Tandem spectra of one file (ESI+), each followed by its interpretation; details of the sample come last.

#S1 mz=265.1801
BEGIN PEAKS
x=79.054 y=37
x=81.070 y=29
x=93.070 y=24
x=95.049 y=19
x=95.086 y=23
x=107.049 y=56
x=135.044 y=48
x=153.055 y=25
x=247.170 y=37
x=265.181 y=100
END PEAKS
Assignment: Precursor loses H2O to 247.170. By mass alone: 153.055 C8H9O3+, 107.049 C7H7O+, 95.086 C7H11+, 95.049 C6H7O+, 93.070 C7H9+, 81.070 C6H9+, 79.054 C6H7+. Retention time: 283 s.

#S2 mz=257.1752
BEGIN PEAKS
x=71.086 y=71 "C5H11+ loss of C9H14O4"
x=81.070 y=27 "C6H9+ loss of C8H16O4"
x=95.086 y=33 "C7H11+ loss of C7H14O4"
x=99.080 y=100 "C6H11O+ loss of C8H14O3"
x=117.070 y=31 "C9H9+ loss of C5H16O4"
x=131.086 y=35 "C10H11+ loss of C4H14O4"
x=193.159 y=37 "C13H21O+ loss of CH2O2 + H2O"
x=197.157 y=87
x=221.154 y=45 "C14H21O2+ loss of 2 H2O"
x=239.161 y=36
END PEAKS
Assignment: C14H25O4+; most likely C14H24O4 as [M+H]+. No structure assigned. Estimated probability 0.81. Retention time: 284 s.

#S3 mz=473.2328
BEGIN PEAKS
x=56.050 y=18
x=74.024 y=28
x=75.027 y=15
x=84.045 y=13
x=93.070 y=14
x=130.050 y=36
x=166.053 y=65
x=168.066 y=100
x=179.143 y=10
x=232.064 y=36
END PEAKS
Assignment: By mass alone: 168.066 C8H10NO3+, 130.050 C5H8NO3+, 93.070 C7H9+, 84.045 C4H6NO+, 74.024 C2H4NO2+, 56.050 C3H6N+. Formula candidates: C22H37N2O7S+ 0.15. Retention time: 284 s.

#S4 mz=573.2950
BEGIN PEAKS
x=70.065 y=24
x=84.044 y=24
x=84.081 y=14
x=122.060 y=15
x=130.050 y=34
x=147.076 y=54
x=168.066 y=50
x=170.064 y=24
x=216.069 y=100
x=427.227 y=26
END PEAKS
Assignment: By mass alone: 168.066 C8H10NO3+, 147.076 C5H11N2O3+, 130.050 C5H8NO3+, 122.060 C7H8NO+, 84.081 C5H10N+, 84.044 C4H6NO+, 70.065 C4H8N+. Possible markers: 84.044 (glutamate or glutamine fragment), 70.065 (proline immonium). Retention time: 285 s.

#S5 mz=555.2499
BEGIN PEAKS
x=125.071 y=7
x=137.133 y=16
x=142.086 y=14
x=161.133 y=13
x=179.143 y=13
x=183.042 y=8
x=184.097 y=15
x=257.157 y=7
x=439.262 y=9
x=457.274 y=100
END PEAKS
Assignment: Precursor loses H3PO4 to 457.274. By mass alone: 161.133 C12H17+, 142.086 C7H12NO2+, 137.133 C10H17+, 125.071 C6H9N2O+. Retention time: 288 s.

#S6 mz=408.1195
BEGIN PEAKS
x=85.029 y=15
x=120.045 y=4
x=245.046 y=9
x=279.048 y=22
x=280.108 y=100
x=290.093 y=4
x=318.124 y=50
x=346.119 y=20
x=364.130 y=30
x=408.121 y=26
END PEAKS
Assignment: Precursor loses CO2 to 364.130. Formula candidates: C21H18N3O6+ 0.81. The first would be C21H17N3O6 as [M+H]+. Under C21H18N3O6+: assigned ions: 364.130 C20H18N3O4+, 346.119 C20H16N3O3+, 318.124 C19H16N3O2+, 280.108 C16H14N3O2+, 120.045 C7H6NO+, 85.029 C4H5O2+. Retention time: 291 s.

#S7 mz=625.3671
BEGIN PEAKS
x=70.066 y=38 "C4H8N+"
x=86.097 y=18 "C5H12N+"
x=120.082 y=10 "C8H10N+"
x=148.176 y=6
x=323.155 y=7 "C23H19N2+"
x=324.180 y=100 "C17H26NO5+"
x=341.163 y=9
x=351.183 y=9
x=440.808 y=6
x=623.029 y=7
END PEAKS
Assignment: Likely Glu-C10:0, CCCCCCCCCC(=O)NC(CCC(=O)O)C(=O)O (C15H27NO5, [2M+Na]+). Another ion of the same compound would help confirm this. Estimated probability 0.73. Retention time: 292 s.

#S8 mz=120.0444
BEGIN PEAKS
x=65.039 y=13 "C5H5+ loss of C2HNO"
x=74.060 y=1
x=92.049 y=83 "C6H6N+ loss of CO"
x=103.054 y=1
x=110.060 y=2
x=120.044 y=100 "C7H6NO+ precursor"
END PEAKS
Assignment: Likely 2-Aminobenzoic acid, Nc1ccccc1C(=O)O (C7H7NO2, [M+H-H2O]+). Estimated probability 0.78. Retention time: 292 s.
Candidates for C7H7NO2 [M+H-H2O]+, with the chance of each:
  2-Aminobenzoic acid, Nc1ccccc1C(=O)O 0.78
  something else 0.22

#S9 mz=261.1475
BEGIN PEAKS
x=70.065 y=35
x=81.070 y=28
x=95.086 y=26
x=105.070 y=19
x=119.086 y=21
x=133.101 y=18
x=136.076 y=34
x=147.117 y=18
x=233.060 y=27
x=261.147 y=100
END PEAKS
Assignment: By mass alone: 147.117 C11H15+, 133.101 C10H13+, 119.086 C9H11+, 105.070 C8H9+, 95.086 C7H11+, 81.070 C6H9+, 70.065 C4H8N+. Possible markers: 70.065 (proline immonium). Retention time: 293 s.

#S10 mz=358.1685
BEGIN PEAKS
x=84.045 y=33 "C4H6NO+"
x=88.039 y=22 "C3H6NO2+"
x=122.027 y=77 "C3H8NO2S+"
x=130.050 y=100 "C5H8NO3+"
x=162.022 y=58 "C5H8NO3S+ loss of C12H20O2"
x=164.038 y=40 "C5H10NO3S+ loss of C12H18O2"
x=177.128 y=15 "C12H17O+ loss of C5H11NO4S"
x=270.152 y=36 "C14H24NO2S+ loss of C3H4O3"
x=298.148 y=13 "C15H24NO3S+ loss of C2H4O2"
x=316.158 y=33 "C15H26NO4S+ loss of C2H2O"
END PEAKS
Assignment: C17H28NO5S+; most likely C17H27NO5S as [M+H]+. No structure assigned. Estimated probability 0.81. Retention time: 293 s.

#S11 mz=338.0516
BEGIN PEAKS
x=92.983 y=9 "C2H5S2+"
x=100.039 y=14 "C4H6NO2+"
x=186.055 y=19 "C11H8NO2+ loss of C4H8O2S2"
x=197.060 y=7 "C13H9O2+ loss of C2H7NO2S2"
x=212.071 y=20 "C13H10NO2+ loss of C2H6O2S2"
x=214.087 y=11 "C13H12NO2+ loss of C2H4O2S2"
x=244.043 y=100 "C13H10NO2S+ loss of C2H6O2S"
x=258.076 y=10 "C14H12NO4+ loss of CH4S2"
x=290.048 y=31 "C14H12NO4S+ loss of CH4S"
x=338.052 y=32 "C15H16NO4S2+ precursor"
END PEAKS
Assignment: C15H16NO4S2+; most likely C15H15NO4S2 as [M+H]+. No structure assigned. Estimated probability 0.90. Retention time: 299 s.
Candidates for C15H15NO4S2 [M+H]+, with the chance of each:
  CSSCCC(NC1=CC(=O)c2ccccc2C1=O)C(=O)O (in silico) 0.17
  something else 0.83

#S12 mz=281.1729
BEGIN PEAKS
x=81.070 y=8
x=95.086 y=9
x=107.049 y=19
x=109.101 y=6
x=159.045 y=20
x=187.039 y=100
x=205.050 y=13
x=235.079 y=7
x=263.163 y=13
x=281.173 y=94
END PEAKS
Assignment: Precursor loses H2O to 263.163. By mass alone: 109.101 C8H13+, 107.049 C7H7O+, 95.086 C7H11+, 81.070 C6H9+. Retention time: 300 s.

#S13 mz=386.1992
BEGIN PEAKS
x=84.045 y=26 "C4H6NO+"
x=88.039 y=10 "C3H6NO2+"
x=93.070 y=5 "C7H9+"
x=122.027 y=6 "C3H8NO2S+"
x=130.050 y=100 "C5H8NO3+"
x=162.022 y=15 "C5H8NO3S+"
x=205.159 y=6 "C14H21O+ loss of C5H11NO4S"
x=239.147 y=4 "C14H23OS+ loss of C5H9NO4"
x=281.157 y=8 "C16H25O2S+ loss of C3H7NO3"
x=300.216 y=6 "C16H30NO4+ loss of C3H2OS"
END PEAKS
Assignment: C19H32NO5S+; most likely C19H31NO5S as [M+H]+. No structure assigned. Estimated probability 0.74. Retention time: 302 s.
Candidates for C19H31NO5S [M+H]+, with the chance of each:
  CCCCCCCC=CC=CC(CC(=O)O)SCC(NC(C)=O)C(=O)O (in silico) 0.11
  something else 0.89

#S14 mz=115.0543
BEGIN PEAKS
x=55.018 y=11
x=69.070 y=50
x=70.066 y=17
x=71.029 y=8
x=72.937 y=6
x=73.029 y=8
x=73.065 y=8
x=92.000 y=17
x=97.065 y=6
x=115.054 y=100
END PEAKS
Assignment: Not annotated. Retention time: 302 s.

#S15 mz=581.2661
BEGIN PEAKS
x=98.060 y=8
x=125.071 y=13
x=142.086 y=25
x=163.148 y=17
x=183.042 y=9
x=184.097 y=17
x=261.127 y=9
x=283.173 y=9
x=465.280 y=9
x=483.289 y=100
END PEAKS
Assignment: Precursor loses H3PO4 to 483.289. By mass alone: 163.148 C12H19+, 142.086 C7H12NO2+, 125.071 C6H9N2O+, 98.060 C5H8NO+. Retention time: 305 s.

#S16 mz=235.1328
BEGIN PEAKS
x=55.018 y=1
x=165.091 y=38 "C10H13O2+ loss of C4H6O"
x=207.138 y=100 "C13H19O2+ loss of CO"
x=235.133 y=27 "C14H19O3+ precursor"
END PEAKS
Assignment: C14H19O3+; most likely C14H18O3 as [M+H]+. No structure assigned. Estimated probability 0.88. Retention time: 306 s.
Candidates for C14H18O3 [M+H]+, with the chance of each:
  Phomenin B, CC=C(C)C=C(C)c1cc(OC)c(C)c(=O)o1 0.12
  6-hydroxy-2,2,5,7,8-pentamethyl-4H-chromen-3-one, Cc1c(C)c2c(c(C)c1O)CC(=O)C(C)(C)O2 0.05
  something else 0.83

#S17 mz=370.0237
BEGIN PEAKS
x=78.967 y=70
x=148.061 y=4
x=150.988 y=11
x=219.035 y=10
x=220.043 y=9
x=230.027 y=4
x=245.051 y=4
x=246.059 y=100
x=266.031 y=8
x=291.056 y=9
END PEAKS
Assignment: Formula candidates: C9H17NNaO9S2+ 0.42. Retention time: 308 s.

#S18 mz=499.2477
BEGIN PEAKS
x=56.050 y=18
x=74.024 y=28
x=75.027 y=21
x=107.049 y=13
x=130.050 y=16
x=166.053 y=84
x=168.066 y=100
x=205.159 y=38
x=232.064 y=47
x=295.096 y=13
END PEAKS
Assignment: Formula candidates: C24H39N2O7S+ 0.86. Under C24H39N2O7S+: main product ions: 295.096 C10H19N2O6S+, 232.064 C9H14NO4S+, 205.159 C14H21O+, 168.066 C8H10NO3+, 166.053 C5H12NO3S+, 130.050 C5H8NO3+, 107.049 C7H7O+, 75.027 C3H7S+, 74.024 C2H4NO2+, 56.050 C3H6N+. Retention time: 311 s.

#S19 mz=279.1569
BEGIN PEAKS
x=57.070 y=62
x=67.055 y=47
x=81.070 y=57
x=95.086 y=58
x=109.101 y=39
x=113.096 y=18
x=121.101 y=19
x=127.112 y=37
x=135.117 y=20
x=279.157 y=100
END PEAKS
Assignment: By mass alone: 135.117 C10H15+, 127.112 C8H15O+, 121.101 C9H13+, 113.096 C7H13O+, 109.101 C8H13+, 95.086 C7H11+, 81.070 C6H9+, 67.055 C5H7+, 57.070 C4H9+. Retention time: 313 s.

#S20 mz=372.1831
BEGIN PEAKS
x=84.045 y=36 "C4H6NO+"
x=109.101 y=17 "C8H13+"
x=122.027 y=97 "C3H8NO2S+"
x=130.050 y=100 "C5H8NO3+"
x=148.061 y=31 "C5H10NO4+"
x=162.022 y=48 "C5H8NO3S+"
x=164.038 y=28 "C5H10NO3S+"
x=284.168 y=26 "C15H26NO2S+ loss of C3H4O3"
x=330.174 y=24 "C16H28NO4S+ loss of C2H2O"
x=372.179 y=40
END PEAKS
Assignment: Ion formula probably C18H30NO5S+. Another ion of the same compound would help confirm this. Estimated probability 0.73. Retention time: 314 s.

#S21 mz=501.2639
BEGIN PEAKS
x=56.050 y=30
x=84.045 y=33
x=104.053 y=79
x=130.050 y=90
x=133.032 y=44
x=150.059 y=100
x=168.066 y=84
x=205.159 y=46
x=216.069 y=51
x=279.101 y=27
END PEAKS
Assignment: By mass alone: 168.066 C8H10NO3+, 130.050 C5H8NO3+, 84.045 C4H6NO+, 56.050 C3H6N+. Possible markers: 84.045 (glutamate or glutamine fragment). Formula candidates: C24H41N2O7S+ 0.14. Retention time: 315 s.

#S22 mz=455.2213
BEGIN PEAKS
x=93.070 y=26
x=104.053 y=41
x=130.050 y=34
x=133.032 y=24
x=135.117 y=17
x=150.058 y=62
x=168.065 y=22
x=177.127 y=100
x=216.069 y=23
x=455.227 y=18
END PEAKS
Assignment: Formula candidates: C22H35N2O6S+ 0.67. Under C22H35N2O6S+: peaks explained: 216.069 C9H14NO3S+, 177.127 C12H17O+, 168.065 C8H10NO3+, 150.058 C5H12NO2S+, 135.117 C10H15+, 133.032 C5H9O2S+, 130.050 C5H8NO3+, 104.053 C4H10NS+, 93.070 C7H9+. Retention time: 315 s.

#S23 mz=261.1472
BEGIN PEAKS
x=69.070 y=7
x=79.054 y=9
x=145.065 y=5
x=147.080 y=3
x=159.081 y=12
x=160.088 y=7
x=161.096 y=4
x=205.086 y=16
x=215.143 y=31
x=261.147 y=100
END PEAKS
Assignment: Ion formula probably C14H22NaO3+. Another ion of the same compound would help confirm this. Retention time: 317 s.

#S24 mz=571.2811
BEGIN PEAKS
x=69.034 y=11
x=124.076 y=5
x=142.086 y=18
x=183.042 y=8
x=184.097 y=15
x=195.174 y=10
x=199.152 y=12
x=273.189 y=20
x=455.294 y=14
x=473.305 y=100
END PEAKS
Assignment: Precursor loses H3PO4 to 473.305. By mass alone: 142.086 C7H12NO2+, 124.076 C7H10NO+, 69.034 C4H5O+. Retention time: 318 s.

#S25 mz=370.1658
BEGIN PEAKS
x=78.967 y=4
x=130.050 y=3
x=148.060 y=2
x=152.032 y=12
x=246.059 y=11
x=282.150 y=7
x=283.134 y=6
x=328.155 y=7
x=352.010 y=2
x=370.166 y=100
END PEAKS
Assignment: Precursor loses C2H2O to 328.155. By mass alone: 130.050 C5H8NO3+. Retention time: 318 s.

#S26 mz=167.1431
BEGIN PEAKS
x=79.054 y=6 "C6H7+ loss of C5H12O"
x=81.070 y=4 "C6H9+ loss of C5H10O"
x=83.049 y=15 "C5H7O+ loss of C6H12"
x=84.960 y=10
x=93.070 y=6 "C7H9+ loss of C4H10O"
x=97.065 y=93 "C6H9O+ loss of C5H10"
x=102.970 y=3
x=107.086 y=8 "C8H11+ loss of C3H8O"
x=121.101 y=3
x=167.143 y=100 "C11H19O+ precursor"
END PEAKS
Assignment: Ion formula C11H19O+; adduct and structure open. This scan alone may not settle the call. Estimated probability 0.97. Retention time: 322 s.

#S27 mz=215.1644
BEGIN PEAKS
x=67.055 y=21 "C5H7+ loss of C7H16O3"
x=69.070 y=13 "C5H9+ loss of C7H14O3"
x=81.070 y=100 "C6H9+ loss of C6H14O3"
x=83.086 y=6 "C6H11+ loss of C6H12O3"
x=95.086 y=100 "C7H11+ loss of C5H12O3"
x=119.086 y=6 "C9H11+ loss of C3H12O3"
x=133.102 y=5 "C10H13+ loss of C2H10O3"
x=137.133 y=96 "C10H17+ loss of C2H6O3"
x=155.143 y=80 "C10H19O+ loss of C2H4O2"
x=161.133 y=8 "C12H17+ loss of 3 H2O"
END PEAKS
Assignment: C12H23O3+; most likely C12H22O3 as [M+H]+. No structure assigned. Estimated probability 0.96. Retention time: 323 s.

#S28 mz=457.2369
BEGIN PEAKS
x=56.050 y=14 "C3H6N+"
x=84.045 y=26 "C4H6NO+"
x=95.086 y=14 "C7H11+"
x=104.053 y=54 "C4H10NS+"
x=130.050 y=100 "C5H8NO3+"
x=133.032 y=25 "C5H9O2S+"
x=150.058 y=59 "C5H12NO2S+"
x=168.066 y=30 "C8H10NO3+"
x=179.143 y=32 "C12H19O+"
x=216.069 y=36 "C9H14NO3S+"
END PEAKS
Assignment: C22H37N2O6S+; most likely C22H36N2O6S as [M+H]+. No structure assigned. Estimated probability 0.89. Retention time: 324 s.
Candidates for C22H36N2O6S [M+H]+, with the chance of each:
  CCCCCCCC=CC=CC(=O)NC(CCC(=O)NC(CCSC)C(=O)O)C(=O)O (in silico) 0.18
  something else 0.82

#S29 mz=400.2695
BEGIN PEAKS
x=71.086 y=12 "C5H11+"
x=83.086 y=11 "C6H11+"
x=84.045 y=53 "C4H6NO+"
x=99.081 y=12 "C6H11O+"
x=102.055 y=61 "C4H8NO2+"
x=130.050 y=66 "C5H8NO3+"
x=148.061 y=100 "C5H10NO4+"
x=255.127 y=11
x=271.227 y=35 "C16H31O3+ loss of C5H7NO3"
x=273.137 y=11
END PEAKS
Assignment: C21H38NO6+; most likely C21H37NO6 as [M+H]+. No structure assigned. Estimated probability 0.90. Retention time: 327 s.
Candidates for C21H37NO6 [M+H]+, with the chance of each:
  2-(2-oxohexadecanoylamino)pentanedioic acid, CCCCCCCCCCCCCCC(=O)C(=O)NC(CCC(=O)O)C(=O)O 0.16
  CCCCCC(=O)CCCCCCCCCC(=O)NC(CCC(=O)O)C(=O)O (in silico) 0.10
  something else 0.74

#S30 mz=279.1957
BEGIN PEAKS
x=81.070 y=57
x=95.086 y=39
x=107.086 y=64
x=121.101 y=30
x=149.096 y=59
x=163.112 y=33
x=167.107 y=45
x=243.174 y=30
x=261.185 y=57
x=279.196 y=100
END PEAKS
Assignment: Precursor loses H2O to 261.185, 2 H2O to 243.174. By mass alone: 163.112 C11H15O+, 149.096 C10H13O+, 121.101 C9H13+, 107.086 C8H11+, 95.086 C7H11+, 81.070 C6H9+. Retention time: 328 s.

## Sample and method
Study organism: Bacteria
Mass spectrometer: Q Exactive
Preparation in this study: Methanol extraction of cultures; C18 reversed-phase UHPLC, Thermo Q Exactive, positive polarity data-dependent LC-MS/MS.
Treatment: iron added
Strain: JB182
Study: Cheese culture extracts 20190516
Tags: cheese, bacteria, siderophore
Accession: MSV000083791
